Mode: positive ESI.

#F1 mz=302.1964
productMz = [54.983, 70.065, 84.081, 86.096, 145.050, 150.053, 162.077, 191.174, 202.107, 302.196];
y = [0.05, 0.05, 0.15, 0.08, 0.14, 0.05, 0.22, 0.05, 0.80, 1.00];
ann = ["", "C4H8N+", "C5H10N+ tetrahydropyridinium (piperidine type)", "C5H12N+", "C6H9O4+ from *CCOC(=O)CCC(=O)O", "", "C6H12NO4+", "", "C9H16NO4+", "C15H28NO5+ precursor"]
Assignment: [M+H]+ of C15H27NO5, probably CC1(C)CC(O)CC(C)(C)N1CCOC(=O)CCC(=O)O. Elutes at 32 s.
Chance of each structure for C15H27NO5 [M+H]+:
CC1(C)CC(O)CC(C)(C)N1CCOC(=O)CCC(=O)O 0.71
not listed 0.29

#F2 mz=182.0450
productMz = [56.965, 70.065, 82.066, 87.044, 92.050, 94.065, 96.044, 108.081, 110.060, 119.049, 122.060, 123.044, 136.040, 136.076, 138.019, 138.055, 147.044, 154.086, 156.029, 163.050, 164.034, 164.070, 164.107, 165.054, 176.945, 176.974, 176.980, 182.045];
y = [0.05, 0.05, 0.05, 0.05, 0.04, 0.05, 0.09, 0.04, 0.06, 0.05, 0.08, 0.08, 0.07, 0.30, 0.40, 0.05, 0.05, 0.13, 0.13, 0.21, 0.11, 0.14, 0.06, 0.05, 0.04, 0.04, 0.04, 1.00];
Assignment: Tentative composition C8H8NO4+. Elutes at 32 s.

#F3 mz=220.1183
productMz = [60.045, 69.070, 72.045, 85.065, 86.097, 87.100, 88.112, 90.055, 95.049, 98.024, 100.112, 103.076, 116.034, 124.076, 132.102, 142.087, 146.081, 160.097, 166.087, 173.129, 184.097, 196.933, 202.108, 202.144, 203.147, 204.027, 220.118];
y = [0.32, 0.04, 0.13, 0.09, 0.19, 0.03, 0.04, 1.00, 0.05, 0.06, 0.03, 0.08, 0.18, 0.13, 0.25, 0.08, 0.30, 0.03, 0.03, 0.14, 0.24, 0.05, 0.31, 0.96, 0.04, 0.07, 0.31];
ann = ["C2H6NO+", "", "C3H6NO+", "C5H9O+", "C5H12N+", "", "C5H14N+", "C3H8NO2+", "C6H7O+", "C4H4NO2+", "", "C5H11O2+ from *C(O)C(C)(C)CO", "C4H6NO3+ from *C(=O)NCCC(=O)O", "C7H10NO+ (C2H8O4 lost)", "C6H14NO2+ (C3H4O3 lost)", "C7H12NO2+ (C2H6O3 lost)", "C6H12NO3+ from *NC(=O)C(O)C(C)(C)CO", "", "", "", "C9H14NO3+ (2 H2O lost)", "", "C9H16NO4+ (H2O lost)", "", "", "", "C9H18NO5+ precursor"]
Assignment: [M+H]+ of C9H17NO5, probably pantothenic acid, CC(C)(CO)C(O)C(=O)NCCC(=O)O. Elutes at 32 s.
Chance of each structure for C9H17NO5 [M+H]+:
pantothenic acid, CC(C)(CO)C(O)C(=O)NCCC(=O)O 0.83
not listed 0.17

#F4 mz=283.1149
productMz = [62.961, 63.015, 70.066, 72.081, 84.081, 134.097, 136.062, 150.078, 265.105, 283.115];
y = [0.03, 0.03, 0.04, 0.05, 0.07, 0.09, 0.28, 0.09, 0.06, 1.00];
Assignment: Losses from the precursor: H2O to 265.105. Ranked ion formulas (unconfirmed): C10H15N6O4+, score 0.70. Top candidate: [M+H]+ of C10H14N6O4. Under C10H15N6O4+: main product ions: 265.105 C10H13N6O3+, 150.078 C6H8N5+, 136.062 C5H6N5+, 84.081 C5H10N+, 72.081 C4H10N+, 70.066 C4H8N+. Elutes at 33 s.

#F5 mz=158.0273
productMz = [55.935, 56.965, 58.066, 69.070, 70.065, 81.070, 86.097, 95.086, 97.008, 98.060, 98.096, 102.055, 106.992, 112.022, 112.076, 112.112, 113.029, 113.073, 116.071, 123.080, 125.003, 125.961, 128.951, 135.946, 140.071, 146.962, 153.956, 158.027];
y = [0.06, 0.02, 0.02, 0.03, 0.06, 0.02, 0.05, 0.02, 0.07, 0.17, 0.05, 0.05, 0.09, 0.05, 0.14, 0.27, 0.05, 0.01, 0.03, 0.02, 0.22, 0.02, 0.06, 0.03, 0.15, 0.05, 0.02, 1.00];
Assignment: Tentative composition C6H8NO2S+. The call may need more than this one scan. Elutes at 33 s.

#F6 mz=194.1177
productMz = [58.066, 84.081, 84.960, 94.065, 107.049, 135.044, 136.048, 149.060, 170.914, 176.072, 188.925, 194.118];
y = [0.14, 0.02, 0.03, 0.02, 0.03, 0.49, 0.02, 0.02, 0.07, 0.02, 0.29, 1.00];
ann = ["C3H8N+", "", "", "", "C7H7O+ (C4H9NO lost)", "C8H7O2+ (C3H9N lost)", "", "C9H9O2+ (C2H7N lost)", "", "", "", "C11H16NO2+ precursor"]
Assignment: [M]+ of C11H16NO2; best candidate, uncertain: (4-carboxyphenyl)methyl-trimethylazanium, C[N+](C)(C)Cc1ccc(C(=O)O)cc1. Elutes at 34 s.
Chance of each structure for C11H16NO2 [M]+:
(4-carboxyphenyl)methyl-trimethylazanium, C[N+](C)(C)Cc1ccc(C(=O)O)cc1 0.67
(3-carboxyphenyl)methyl-trimethylazanium, C[N+](C)(C)Cc1cccc(C(=O)O)c1 0.03
not listed 0.30

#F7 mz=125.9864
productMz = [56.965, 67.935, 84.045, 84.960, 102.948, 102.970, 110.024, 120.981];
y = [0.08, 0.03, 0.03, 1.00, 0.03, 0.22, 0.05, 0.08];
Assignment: Reads as calcium adduct ion (CaC3H4NO2+). Elutes at 35 s.

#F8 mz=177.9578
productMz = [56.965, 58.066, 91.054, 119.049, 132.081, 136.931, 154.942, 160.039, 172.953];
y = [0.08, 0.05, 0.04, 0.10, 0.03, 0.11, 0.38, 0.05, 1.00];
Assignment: Reads as inorganic or metal-containing ion. Elutes at 36 s.

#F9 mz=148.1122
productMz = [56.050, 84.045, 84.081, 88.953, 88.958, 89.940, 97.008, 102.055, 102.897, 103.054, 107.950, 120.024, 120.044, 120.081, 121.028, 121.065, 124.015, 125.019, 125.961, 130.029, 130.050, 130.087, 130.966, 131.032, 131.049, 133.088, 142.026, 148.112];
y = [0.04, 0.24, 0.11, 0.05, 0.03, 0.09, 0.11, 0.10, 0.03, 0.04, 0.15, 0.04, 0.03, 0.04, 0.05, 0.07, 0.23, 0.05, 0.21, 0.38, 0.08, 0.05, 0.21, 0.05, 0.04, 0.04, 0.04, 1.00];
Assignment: Ion formula C10H14N+; adduct and structure open. Possibly formed in the source. Much of the strong signal is not assigned to this ion. Elutes at 38 s.

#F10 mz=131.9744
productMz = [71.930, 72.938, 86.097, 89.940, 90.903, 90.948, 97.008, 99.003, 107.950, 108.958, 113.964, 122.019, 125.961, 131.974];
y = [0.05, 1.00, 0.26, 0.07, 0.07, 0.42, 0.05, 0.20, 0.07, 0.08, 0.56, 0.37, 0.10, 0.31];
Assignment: Reads as iron adduct ion (FeC2H6NO2+). Elutes at 39 s.

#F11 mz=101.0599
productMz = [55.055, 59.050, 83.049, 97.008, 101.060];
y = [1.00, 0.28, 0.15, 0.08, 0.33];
ann = ["C4H7+ (CH2O2 lost)", "C3H7O+ (C2H2O lost)", "C5H7O+ (H2O lost)", "", "C5H9O2+ precursor"]
Assignment: [M+H]+ of C5H8O2; best candidate, uncertain: 5-valerolactone, O=C1CCCCO1. Likely class: Lactones. Elutes at 41 s.
Chance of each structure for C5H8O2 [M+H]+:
5-valerolactone, O=C1CCCCO1 0.64
Gamma-Valerolactone, CC1CCC(=O)O1 0.05
not listed 0.31

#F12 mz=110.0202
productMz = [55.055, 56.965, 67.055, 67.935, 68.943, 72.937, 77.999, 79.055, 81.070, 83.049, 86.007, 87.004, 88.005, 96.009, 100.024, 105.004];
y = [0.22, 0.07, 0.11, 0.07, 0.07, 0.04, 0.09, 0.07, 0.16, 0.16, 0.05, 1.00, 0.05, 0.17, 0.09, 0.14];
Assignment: Reads as magnesium adduct ion (MgC2H4N3O+). This scan alone may not settle the call. Elutes at 41 s.

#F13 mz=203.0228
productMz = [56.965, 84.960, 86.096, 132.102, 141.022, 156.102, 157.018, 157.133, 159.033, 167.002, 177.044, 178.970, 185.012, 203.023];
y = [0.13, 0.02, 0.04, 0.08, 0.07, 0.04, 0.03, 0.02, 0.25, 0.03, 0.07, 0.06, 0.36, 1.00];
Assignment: Reads as calcium adduct ion (CaC6H11O5+). Elutes at 42 s.

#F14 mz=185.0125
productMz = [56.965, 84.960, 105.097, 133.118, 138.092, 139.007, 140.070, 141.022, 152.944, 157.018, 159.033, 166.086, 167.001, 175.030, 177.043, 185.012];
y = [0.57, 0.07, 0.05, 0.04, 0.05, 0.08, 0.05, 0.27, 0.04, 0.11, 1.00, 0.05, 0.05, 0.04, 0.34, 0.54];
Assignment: Reads as calcium adduct ion (CaC6H9O4+). Elutes at 42 s.

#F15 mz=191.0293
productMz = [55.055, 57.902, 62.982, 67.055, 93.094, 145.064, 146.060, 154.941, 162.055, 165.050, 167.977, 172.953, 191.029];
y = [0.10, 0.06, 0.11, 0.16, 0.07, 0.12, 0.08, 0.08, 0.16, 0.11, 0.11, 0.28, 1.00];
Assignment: No annotation. Elutes at 43 s.

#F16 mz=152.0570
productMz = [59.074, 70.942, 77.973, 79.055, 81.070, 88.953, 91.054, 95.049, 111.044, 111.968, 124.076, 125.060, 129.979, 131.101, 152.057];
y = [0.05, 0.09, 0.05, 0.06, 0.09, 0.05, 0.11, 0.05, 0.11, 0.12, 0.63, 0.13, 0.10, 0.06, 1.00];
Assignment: Ion formula C5H6N5O+; adduct and structure open. This scan alone may not settle the call. Elutes at 49 s.

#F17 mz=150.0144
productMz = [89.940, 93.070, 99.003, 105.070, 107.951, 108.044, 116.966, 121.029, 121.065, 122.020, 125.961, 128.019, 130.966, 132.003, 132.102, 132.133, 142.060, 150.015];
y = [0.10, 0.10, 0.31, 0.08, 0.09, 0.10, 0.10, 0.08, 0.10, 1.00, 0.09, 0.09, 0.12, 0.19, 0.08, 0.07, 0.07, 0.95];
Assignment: Losses from the precursor: H2O to 132.003, CO to 122.020. Elutes at 49 s.

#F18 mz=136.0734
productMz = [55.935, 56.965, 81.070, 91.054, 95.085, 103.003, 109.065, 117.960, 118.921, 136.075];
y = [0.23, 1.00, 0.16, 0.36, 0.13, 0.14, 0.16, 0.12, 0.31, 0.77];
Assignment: Reads as inorganic or metal-containing ion. This scan alone may not settle the call. Elutes at 55 s.

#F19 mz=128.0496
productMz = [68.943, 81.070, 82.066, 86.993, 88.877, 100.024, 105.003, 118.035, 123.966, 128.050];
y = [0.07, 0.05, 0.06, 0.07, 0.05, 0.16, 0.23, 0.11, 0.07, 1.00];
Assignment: Tentative composition C9H6N+. Another ion of the same compound would help confirm this. Elutes at 64 s.

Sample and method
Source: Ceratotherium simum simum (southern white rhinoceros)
MS platform: Q Exactive
Run details: setting: zoo; latitude and longitude as deposited: 32.88 N, 117.23 W; health: healthy; material: feces; sex: female; extract: methanol-water (1:1); method: C18 reverse phase, positive ESI, Q Exactive
Dataset: SD Zoo - Rhino fecal samples 2019
Accession: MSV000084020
